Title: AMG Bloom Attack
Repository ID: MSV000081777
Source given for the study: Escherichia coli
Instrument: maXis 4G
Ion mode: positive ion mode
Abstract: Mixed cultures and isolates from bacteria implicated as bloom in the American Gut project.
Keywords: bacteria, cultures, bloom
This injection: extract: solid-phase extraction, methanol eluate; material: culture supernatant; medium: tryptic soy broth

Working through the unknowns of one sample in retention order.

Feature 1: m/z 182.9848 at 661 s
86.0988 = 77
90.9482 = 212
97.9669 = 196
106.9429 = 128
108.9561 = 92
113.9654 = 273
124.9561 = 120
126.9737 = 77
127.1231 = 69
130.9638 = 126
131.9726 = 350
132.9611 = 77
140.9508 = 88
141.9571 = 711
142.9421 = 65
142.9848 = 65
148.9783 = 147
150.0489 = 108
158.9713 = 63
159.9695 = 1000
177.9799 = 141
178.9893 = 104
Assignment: Reads as inorganic or metal-containing ion. (p = 0.80)

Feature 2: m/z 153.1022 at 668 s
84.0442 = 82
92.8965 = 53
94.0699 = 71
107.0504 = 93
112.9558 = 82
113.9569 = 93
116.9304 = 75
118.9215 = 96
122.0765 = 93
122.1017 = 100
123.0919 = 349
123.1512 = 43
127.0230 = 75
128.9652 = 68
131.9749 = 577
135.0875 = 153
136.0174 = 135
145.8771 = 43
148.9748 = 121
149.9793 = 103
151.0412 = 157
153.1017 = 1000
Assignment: Composition C8H13N2O+; not identified further. A better scan would help confirm this.

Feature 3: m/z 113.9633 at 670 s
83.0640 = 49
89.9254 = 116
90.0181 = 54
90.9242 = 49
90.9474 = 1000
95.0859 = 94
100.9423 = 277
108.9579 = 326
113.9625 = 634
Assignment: Reads as inorganic or metal-containing ion. (p = 0.80)

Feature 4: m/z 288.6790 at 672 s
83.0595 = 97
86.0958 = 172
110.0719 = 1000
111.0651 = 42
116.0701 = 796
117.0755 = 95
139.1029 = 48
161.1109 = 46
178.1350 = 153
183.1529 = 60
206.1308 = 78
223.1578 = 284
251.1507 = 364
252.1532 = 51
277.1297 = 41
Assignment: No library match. No confident formula. By mass alone: 86.0958 C5H12N+. Often a marker: 86.0958 (leucine or isoleucine immonium); isomers are possible.

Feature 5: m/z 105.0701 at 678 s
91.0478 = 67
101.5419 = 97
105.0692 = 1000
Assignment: Composition C8H9+; not identified further. A better scan would help confirm this.

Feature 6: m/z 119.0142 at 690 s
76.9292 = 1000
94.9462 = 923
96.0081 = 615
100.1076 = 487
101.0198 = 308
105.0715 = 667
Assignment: Reads as inorganic or metal-containing ion. A better scan would help confirm this. (p = 0.76)

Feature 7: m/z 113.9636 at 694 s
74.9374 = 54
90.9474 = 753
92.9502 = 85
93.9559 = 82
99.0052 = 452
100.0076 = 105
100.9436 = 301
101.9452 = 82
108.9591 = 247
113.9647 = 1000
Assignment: Reads as inorganic or metal-containing ion. (p = 0.80)

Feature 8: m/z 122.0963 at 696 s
79.0524 = 173
89.9492 = 43
100.9360 = 41
105.0694 = 1000 (C8H9+ (loss of NH3))
106.0703 = 103
107.0163 = 55
108.1472 = 68
122.0970 = 606 (C8H12N+ precursor)
Assignment: Composition C8H12N+; not identified further. A better scan would help confirm this. (p = 0.98)
